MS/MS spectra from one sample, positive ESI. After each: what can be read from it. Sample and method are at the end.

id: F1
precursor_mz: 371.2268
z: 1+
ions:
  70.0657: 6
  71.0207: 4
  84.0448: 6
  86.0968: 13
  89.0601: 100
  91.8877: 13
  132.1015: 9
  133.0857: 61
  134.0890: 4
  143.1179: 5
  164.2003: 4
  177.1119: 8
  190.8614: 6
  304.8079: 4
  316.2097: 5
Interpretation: Low-mass fragments fit 143.1179 C7H15N2O+, 133.0857 C6H13O3+, 89.0601 C4H9O2+, 86.0968 C5H12N+, 84.0448 C4H6NO+. Formula: undetermined. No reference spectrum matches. Elutes at 144 s.

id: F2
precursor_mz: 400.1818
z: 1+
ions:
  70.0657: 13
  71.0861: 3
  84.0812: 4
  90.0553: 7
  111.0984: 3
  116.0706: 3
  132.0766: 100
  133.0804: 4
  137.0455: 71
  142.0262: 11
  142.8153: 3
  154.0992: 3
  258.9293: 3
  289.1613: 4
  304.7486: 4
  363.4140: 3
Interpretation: Low-mass fragments fit 137.0455 C5H5N4O+, 90.0553 C3H8NO2+. Tentative formulas, best first: C16H26N5O7+ 0.11. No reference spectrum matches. Elutes at 23 s.

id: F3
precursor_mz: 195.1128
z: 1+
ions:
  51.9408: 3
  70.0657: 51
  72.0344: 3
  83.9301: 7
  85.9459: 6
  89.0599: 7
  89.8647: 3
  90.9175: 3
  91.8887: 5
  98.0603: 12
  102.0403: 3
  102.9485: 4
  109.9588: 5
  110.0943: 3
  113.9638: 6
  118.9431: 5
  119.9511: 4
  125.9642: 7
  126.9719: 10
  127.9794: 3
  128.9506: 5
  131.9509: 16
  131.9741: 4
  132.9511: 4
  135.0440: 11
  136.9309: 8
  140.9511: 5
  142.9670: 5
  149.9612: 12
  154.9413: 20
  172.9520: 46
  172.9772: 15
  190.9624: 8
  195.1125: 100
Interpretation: Likely formula C10H14N2O2 ([M+H]+, ion C10H15N2O2+). Elutes at 51 s.

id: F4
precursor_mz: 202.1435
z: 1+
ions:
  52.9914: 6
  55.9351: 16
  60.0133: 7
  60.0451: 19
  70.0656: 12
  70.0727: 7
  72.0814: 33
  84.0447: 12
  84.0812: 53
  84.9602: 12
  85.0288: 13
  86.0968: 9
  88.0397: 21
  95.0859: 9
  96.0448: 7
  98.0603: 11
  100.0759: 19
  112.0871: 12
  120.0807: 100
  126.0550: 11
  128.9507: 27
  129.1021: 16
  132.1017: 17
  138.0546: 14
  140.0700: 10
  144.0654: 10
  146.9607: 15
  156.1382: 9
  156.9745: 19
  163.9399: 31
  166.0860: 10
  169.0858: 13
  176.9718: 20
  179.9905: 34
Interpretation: Likely formula C10H19NO3 ([M+H]+, ion C10H20NO3+). Elutes at 34 s.
Fragment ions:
  60.0451 C2H6NO+
  70.0656 C4H8N+
  72.0814 C4H10N+
  84.0447 C4H6NO+
  84.0812 C5H10N+
  85.0288 C4H5O2+
  86.0968 C5H12N+
  88.0397 C3H6NO2+
  95.0859 C7H11+
  96.0448 C5H6NO+
  98.0603 C5H8NO+
  100.0759 C5H10NO+
  120.0807 C8H10N+ (loss of C2H10O3)
  132.1017 C6H14NO2+ (loss of C4H6O)
  140.0700 C7H10NO2+ (loss of C3H10O)
  144.0654 C6H10NO3+ (loss of C4H10)
  156.1382 C9H18NO+ (loss of CH2O2)

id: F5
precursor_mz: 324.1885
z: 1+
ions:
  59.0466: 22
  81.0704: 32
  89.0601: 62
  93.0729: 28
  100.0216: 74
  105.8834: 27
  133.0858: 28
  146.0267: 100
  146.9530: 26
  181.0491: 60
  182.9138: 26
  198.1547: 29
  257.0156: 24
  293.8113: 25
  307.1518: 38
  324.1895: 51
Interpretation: Tentative composition C14H27N3NaO4+. Another ion of the same compound would help confirm this. Elutes at 160 s.

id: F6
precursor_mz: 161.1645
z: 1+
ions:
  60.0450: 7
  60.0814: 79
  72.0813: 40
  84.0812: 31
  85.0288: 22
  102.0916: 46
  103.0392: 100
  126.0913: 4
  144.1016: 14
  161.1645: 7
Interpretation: Composition C8H21N2O+; not identified further. Likely class: Organonitrogen compounds. Elutes at 13 s.
Candidates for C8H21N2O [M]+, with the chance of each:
  0.07 C[N+](C)(C)CC(O)CCCN (in silico)
  0.05 C[N+](C)(C)CCCC(N)CO (in silico)
  0.88 something else
Fragment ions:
  60.0450 C2H6NO+
  60.0814 C3H10N+
  72.0813 C4H10N+ (loss of C4H11NO)
  84.0812 C5H10N+ (loss of C3H11NO)
  102.0916 C5H12NO+ (loss of C3H9N)
  161.1645 C8H21N2O+ precursor

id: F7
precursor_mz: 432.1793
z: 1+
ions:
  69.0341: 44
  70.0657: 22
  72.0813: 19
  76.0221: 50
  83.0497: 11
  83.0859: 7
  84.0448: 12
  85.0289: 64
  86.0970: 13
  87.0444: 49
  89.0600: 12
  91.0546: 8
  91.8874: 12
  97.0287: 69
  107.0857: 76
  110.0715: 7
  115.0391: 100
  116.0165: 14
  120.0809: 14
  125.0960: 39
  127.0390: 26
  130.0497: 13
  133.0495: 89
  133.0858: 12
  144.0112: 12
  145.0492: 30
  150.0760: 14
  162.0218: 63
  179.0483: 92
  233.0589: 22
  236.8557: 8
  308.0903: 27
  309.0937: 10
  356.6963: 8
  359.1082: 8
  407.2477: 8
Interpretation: Tentative composition C18H30N3O7S+. The call may need more than this one scan. Elutes at 155 s.
Fragment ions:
  69.0341 C4H5O+
  70.0657 C4H8N+
  72.0813 C4H10N+
  76.0221 C2H6NS+
  83.0497 C5H7O+
  83.0859 C6H11+
  84.0448 C4H6NO+
  85.0289 C4H5O2+
  86.0970 C5H12N+
  87.0444 C4H7O2+
  89.0600 C4H9O2+
  91.0546 C7H7+
  97.0287 C5H5O2+
  107.0857 C8H11+
  110.0715 C5H8N3+
  115.0391 C5H7O3+
  116.0165 C4H6NOS+
  120.0809 C8H10N+
  125.0960 C8H13O+
  127.0390 C6H7O3+
  130.0497 C5H8NO3+
  133.0495 C5H9O4+
  133.0858 C6H13O3+
  144.0112 C5H6NO2S+
  145.0492 C6H9O4+
  150.0760 C5H12NO4+
  162.0218 C5H8NO3S+
  179.0483 C5H11N2O3S+
  233.0589 C8H13N2O4S+

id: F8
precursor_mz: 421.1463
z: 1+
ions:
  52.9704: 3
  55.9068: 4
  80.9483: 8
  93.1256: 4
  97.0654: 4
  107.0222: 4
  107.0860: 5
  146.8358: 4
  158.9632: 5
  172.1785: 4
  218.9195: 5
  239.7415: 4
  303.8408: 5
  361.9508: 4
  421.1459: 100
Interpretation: Composition C19H26NaO9+; not identified further. Another ion of the same compound would help confirm this. Elutes at 226 s.

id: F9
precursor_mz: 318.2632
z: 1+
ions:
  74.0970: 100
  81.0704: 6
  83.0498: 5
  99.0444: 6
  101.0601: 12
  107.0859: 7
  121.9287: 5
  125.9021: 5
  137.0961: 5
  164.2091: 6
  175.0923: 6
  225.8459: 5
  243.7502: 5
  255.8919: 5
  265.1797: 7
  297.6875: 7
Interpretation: Tentative composition C17H36NO4+. Elutes at 174 s.
Fragment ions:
  74.0970 C4H12N+
  81.0704 C6H9+
  83.0498 C5H7O+
  99.0444 C5H7O2+
  101.0601 C5H9O2+
  107.0859 C8H11+
  137.0961 C9H13O+

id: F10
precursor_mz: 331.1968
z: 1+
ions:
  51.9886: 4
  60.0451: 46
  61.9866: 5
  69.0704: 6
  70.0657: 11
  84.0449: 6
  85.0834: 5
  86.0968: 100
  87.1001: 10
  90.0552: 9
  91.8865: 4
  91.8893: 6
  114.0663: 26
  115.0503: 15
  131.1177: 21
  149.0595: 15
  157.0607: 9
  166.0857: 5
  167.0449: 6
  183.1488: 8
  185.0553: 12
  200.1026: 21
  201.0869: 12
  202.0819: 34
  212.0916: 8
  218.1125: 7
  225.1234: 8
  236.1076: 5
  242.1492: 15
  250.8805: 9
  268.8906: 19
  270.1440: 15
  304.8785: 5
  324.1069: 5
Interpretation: Likely formula C14H26N4O5 ([M+H]+, ion C14H27N4O5+). Elutes at 35 s.
Fragment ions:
  60.0451 C2H6NO+
  69.0704 C5H9+
  70.0657 C4H8N+
  84.0449 C4H6NO+
  86.0968 C5H12N+
  90.0552 C3H8NO2+
  114.0663 C4H8N3O+
  115.0503 C4H7N2O2+
  131.1177 C6H15N2O+
  149.0595 C9H9O2+
  157.0607 C6H9N2O3+
  166.0857 C9H12NO2+
  167.0449 C7H7N2O3+
  183.1488 C10H19N2O+
  185.0553 C7H9N2O4+
  200.1026 C8H14N3O3+
  201.0869 C8H13N2O4+
  202.0819 C7H12N3O4+
  212.0916 C10H14NO4+
  225.1234 C11H17N2O3+
  242.1492 C11H20N3O3+ (loss of C3H7NO2)

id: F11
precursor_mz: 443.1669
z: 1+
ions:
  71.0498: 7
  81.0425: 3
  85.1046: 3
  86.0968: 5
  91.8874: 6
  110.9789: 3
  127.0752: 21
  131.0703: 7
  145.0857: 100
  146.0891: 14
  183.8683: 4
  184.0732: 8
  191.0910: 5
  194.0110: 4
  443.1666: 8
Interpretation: [M+Na]+ of C22H28O8, probably Lyoniresinol, COc1cc(C2c3c(cc(OC)c(O)c3OC)CC(CO)C2CO)cc(OC)c1O. Another ion of the same compound would help confirm this. Elutes at 171 s.
Fragment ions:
  71.0498 C4H7O+
  127.0752 C7H11O2+
  131.0703 C6H11O3+
  145.0857 C7H13O3+
  191.0910 C8H15O5+
  443.1666 C22H28NaO8+ precursor

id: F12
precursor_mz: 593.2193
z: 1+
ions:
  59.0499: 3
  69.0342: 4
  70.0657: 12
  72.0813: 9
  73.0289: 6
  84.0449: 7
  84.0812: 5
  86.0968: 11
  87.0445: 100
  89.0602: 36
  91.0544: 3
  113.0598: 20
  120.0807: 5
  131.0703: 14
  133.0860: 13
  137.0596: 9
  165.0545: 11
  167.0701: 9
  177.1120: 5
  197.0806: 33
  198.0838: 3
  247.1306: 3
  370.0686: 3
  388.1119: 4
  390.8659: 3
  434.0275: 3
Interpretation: Low-mass fragments fit 133.0860 C6H13O3+, 131.0703 C6H11O3+, 120.0807 C8H10N+, 113.0598 C6H9O2+, 89.0602 C4H9O2+, 87.0445 C4H7O2+, 86.0968 C5H12N+, 84.0449 C4H6NO+, 73.0289 C3H5O2+, 72.0813 C4H10N+. Tentative formulas, best first: C24H37N2O15+ 0.20. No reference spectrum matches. Elutes at 166 s.

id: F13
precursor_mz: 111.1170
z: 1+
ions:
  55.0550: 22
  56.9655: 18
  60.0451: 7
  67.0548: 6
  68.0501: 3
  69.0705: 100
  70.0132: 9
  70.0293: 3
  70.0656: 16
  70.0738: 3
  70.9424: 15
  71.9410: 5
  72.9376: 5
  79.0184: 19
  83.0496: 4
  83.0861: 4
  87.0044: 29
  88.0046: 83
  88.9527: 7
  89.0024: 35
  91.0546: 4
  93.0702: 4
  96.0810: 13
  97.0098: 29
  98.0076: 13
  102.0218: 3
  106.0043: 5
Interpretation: Losses from the precursor: C3H6 to 69.0705, C4H8 to 55.0550. Formula: undetermined. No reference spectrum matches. Elutes at 136 s.

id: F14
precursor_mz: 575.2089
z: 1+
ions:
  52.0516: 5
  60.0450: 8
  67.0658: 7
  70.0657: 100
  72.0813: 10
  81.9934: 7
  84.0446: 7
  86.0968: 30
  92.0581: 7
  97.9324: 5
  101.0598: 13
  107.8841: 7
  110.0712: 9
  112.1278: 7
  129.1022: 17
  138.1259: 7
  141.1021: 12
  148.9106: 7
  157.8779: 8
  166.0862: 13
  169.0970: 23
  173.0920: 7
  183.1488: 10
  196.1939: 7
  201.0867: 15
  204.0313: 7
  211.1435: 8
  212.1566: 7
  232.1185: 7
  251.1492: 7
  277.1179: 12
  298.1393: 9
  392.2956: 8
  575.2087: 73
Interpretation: Low-mass fragments fit 173.0920 C7H13N2O3+, 169.0970 C8H13N2O2+, 141.1021 C7H13N2O+, 129.1022 C6H13N2O+, 110.0712 C5H8N3+, 101.0598 C5H9O2+, 86.0968 C5H12N+, 84.0446 C4H6NO+, 72.0813 C4H10N+. Formula: undetermined. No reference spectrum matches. Elutes at 168 s.

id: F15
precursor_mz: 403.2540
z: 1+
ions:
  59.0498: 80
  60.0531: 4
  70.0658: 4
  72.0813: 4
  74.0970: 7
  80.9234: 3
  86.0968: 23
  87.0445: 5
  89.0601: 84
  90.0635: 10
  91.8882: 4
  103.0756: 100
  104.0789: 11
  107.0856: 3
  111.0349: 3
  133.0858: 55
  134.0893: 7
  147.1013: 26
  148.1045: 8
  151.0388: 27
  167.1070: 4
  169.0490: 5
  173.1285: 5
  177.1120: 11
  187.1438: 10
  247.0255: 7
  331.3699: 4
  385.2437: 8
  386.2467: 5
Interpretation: Low-mass fragments fit 173.1285 C8H17N2O2+, 151.0388 C8H7O3+, 147.1013 C7H15O3+, 133.0858 C6H13O3+, 103.0756 C5H11O2+, 89.0601 C4H9O2+, 87.0445 C4H7O2+, 86.0968 C5H12N+, 74.0970 C4H12N+. Formula: undetermined. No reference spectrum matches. Elutes at 159 s.

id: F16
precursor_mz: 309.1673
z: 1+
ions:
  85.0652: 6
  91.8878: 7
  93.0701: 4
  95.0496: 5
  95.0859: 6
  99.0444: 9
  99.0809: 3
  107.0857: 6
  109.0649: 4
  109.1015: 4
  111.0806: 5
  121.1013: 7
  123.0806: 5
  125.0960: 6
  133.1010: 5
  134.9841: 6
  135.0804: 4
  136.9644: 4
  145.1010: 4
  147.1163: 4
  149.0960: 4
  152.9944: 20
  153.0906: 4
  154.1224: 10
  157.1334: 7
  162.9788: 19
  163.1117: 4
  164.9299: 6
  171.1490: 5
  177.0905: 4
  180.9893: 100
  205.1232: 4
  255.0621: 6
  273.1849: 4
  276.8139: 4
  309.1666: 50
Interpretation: Low-mass fragments fit 157.1334 C8H17N2O+, 154.1224 C9H16NO+, 133.1010 C10H13+, 125.0960 C8H13O+, 123.0806 C8H11O+, 121.1013 C9H13+, 107.0857 C8H11+, 99.0444 C5H7O2+, 95.0859 C7H11+, 85.0652 C5H9O+. Formula: undetermined. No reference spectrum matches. Elutes at 182 s.

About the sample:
Sample origin: Homo sapiens
MS platform: Q Exactive
Study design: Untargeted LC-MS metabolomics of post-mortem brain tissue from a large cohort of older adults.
Material: brain tissue
Title: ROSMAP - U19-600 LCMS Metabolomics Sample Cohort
